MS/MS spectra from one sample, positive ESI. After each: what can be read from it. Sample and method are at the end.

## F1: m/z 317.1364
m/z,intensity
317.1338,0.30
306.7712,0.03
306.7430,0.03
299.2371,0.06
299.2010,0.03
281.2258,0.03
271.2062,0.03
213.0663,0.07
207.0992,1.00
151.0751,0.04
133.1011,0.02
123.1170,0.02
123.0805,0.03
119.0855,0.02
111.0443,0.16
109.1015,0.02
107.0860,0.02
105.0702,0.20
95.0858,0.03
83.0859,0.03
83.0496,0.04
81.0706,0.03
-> Best ion formula, uncertain: C16H22NaO5+. Estimated probability 0.57. Eluted at 375 s.
Annotated peaks: 317.1338 = C16H22NaO5+ precursor; 207.0992 = C10H16NaO3+; 111.0443 = C6H7O2+; 105.0702 = C8H9+

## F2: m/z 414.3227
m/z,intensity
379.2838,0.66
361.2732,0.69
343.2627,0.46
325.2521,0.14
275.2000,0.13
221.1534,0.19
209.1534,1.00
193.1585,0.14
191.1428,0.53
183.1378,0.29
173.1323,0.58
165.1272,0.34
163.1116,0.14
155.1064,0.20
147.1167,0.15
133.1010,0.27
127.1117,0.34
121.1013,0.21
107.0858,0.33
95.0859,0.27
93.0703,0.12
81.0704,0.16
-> Tentative formulas, best first: C23H44NO5+, score 0.72. Under C23H44NO5+: main product ions: 379.2838 C23H39O4+, 361.2732 C23H37O3+, 343.2627 C23H35O2+, 325.2521 C23H33O+, 221.1534 C14H21O2+, 209.1534 C13H21O2+, 193.1585 C13H21O+, 191.1428 C13H19O+, 183.1378 C11H19O2+, 173.1323 C13H17+, 165.1272 C11H17O+, 163.1116 C11H15O+, 155.1064 C9H15O2+, 147.1167 C11H15+, 133.1010 C10H13+, 127.1117 C8H15O+, 121.1013 C9H13+, 107.0858 C8H11+, 95.0859 C7H11+, 93.0703 C7H9+, 81.0704 C6H9+. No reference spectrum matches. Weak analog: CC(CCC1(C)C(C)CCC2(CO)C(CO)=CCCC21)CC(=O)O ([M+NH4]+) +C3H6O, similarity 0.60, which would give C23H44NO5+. Eluted at 370 s.

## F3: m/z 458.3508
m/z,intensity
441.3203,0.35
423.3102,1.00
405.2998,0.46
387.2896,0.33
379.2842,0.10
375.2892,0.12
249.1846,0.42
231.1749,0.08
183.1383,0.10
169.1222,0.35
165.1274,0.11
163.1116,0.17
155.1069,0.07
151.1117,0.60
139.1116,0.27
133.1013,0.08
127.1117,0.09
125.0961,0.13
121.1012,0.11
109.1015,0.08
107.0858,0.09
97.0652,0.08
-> Small ions: 169.1222 C10H17O2+, 165.1274 C11H17O+, 163.1116 C11H15O+, 155.1069 C9H15O2+, 151.1117 C10H15O+, 139.1116 C9H15O+, 133.1013 C10H13+, 127.1117 C8H15O+, 125.0961 C8H13O+, 121.1012 C9H13+, 109.1015 C8H13+, 107.0858 C8H11+, 97.0652 C6H9O+. Formula: undetermined. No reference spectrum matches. Eluted at 372 s.

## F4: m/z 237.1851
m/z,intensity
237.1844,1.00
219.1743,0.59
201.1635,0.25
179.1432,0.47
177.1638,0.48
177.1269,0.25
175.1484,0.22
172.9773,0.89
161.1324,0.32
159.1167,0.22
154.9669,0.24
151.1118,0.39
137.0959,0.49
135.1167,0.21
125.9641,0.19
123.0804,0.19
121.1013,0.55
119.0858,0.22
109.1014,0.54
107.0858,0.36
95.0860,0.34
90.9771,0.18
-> The ion is C15H25O2+. Class: Prenol lipids. Estimated probability 1.00. Eluted at 374 s.
Annotated peaks: 237.1844 = C15H25O2+ precursor; 219.1743 = C15H23O+ (H2O lost); 201.1635 = C15H21+ (2 H2O lost); 179.1432 = C12H19O+ (C3H6O lost); 177.1638 = C13H21+ (C2H4O2 lost); 177.1269 = C12H17O+ (C3H8O lost); 175.1484 = C13H19+ (C2H6O2 lost); 161.1324 = C12H17+ (C3H8O2 lost); 159.1167 = C12H15+ (C3H10O2 lost); 151.1118 = C10H15O+ (C5H10O lost); 137.0959 = C9H13O+; 135.1167 = C10H15+; 123.0804 = C8H11O+; 121.1013 = C9H13+; 119.0858 = C9H11+; 109.1014 = C8H13+; 107.0858 = C8H11+; 95.0860 = C7H11+

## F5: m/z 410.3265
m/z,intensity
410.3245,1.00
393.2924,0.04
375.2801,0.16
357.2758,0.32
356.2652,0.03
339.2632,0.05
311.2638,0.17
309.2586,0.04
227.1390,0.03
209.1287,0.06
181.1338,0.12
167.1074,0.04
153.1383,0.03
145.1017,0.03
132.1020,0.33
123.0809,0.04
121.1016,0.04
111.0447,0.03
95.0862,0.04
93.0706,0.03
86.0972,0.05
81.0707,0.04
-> The ion is C24H44NO4+. Eluted at 377 s.

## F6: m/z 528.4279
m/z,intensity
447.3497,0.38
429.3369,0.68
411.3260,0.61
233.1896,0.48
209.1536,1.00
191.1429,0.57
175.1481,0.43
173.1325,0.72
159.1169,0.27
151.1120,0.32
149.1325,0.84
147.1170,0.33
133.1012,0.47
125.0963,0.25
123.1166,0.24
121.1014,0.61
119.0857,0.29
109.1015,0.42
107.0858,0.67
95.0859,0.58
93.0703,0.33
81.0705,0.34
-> Small ions: 173.1325 C13H17+, 159.1169 C12H15+, 151.1120 C10H15O+, 149.1325 C11H17+, 147.1170 C11H15+, 133.1012 C10H13+, 125.0963 C8H13O+, 123.1166 C9H15+, 121.1014 C9H13+, 119.0857 C9H11+, 109.1015 C8H13+, 107.0858 C8H11+, 95.0859 C7H11+, 93.0703 C7H9+, 81.0705 C6H9+. Tentative formulas, best first: C30H58NO6+, score 0.31. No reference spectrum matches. Eluted at 371 s.

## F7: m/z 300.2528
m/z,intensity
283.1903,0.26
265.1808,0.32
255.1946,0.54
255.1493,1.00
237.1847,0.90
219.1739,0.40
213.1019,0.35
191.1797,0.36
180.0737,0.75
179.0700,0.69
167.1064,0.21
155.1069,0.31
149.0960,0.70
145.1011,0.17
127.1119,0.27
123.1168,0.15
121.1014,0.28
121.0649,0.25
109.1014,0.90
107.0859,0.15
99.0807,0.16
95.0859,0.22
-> The ion is C17H34NO3+. Estimated probability 0.98. Eluted at 373 s.
Annotated peaks: 255.1946 = C15H27O3+ (C2H7N lost); 237.1847 = C15H25O2+ (C2H9NO lost); 219.1739 = C15H23O+ (C2H11NO2 lost); 191.1797 = C14H23+; 155.1069 = C9H15O2+; 149.0960 = C10H13O+; 145.1011 = C11H13+; 127.1119 = C8H15O+; 123.1168 = C9H15+; 121.1014 = C9H13+; 121.0649 = C8H9O+; 109.1014 = C8H13+; 107.0859 = C8H11+; 99.0807 = C6H11O+; 95.0859 = C7H11+

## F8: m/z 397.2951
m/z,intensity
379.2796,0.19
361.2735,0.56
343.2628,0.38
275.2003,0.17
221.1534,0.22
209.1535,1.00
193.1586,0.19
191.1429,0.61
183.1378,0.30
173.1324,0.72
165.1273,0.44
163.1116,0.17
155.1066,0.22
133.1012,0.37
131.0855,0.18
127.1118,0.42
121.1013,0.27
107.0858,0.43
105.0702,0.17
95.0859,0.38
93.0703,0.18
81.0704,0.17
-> Best ion formula, uncertain: C23H41O5+. Another ion of the same compound would help confirm this. Estimated probability 0.71. Eluted at 370 s.
Annotated peaks: 361.2735 = C23H37O3+ (2 H2O lost); 343.2628 = C23H35O2+ (3 H2O lost); 221.1534 = C14H21O2+; 209.1535 = C13H21O2+; 193.1586 = C13H21O+; 191.1429 = C13H19O+; 183.1378 = C11H19O2+; 173.1324 = C13H17+; 165.1273 = C11H17O+; 163.1116 = C11H15O+; 155.1066 = C9H15O2+; 133.1012 = C10H13+; 131.0855 = C10H11+; 127.1118 = C8H15O+; 121.1013 = C9H13+; 107.0858 = C8H11+; 105.0702 = C8H9+; 95.0859 = C7H11+; 93.0703 = C7H9+; 81.0704 = C6H9+

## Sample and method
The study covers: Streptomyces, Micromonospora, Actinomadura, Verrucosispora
Acquired on: Q Exactive
Sample metadata: strain: PTE-039; method: Q Exactive, C18, positive mode; material: bacterial culture crude extract; extract: ethyl acetate; medium: medium A1; time: 7 days
Project: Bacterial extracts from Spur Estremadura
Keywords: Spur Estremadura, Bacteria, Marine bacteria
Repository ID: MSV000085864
